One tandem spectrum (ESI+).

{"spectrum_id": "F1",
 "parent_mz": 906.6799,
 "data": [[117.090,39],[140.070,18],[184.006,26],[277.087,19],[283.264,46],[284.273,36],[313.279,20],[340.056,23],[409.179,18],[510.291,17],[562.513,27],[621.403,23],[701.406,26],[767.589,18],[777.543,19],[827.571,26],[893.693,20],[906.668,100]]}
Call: Best ion formula, uncertain: C56H92NO8+. This ion alone may not settle the call. Elutes at 6.4 min.

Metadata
Species: Homo sapiens
MS platform: maXis impact HD
Material: stool (fecal swab)
Extract: 90% ethanol-water
Method: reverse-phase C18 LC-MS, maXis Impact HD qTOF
Dataset: American Gut Phase 1 - Metabolomics
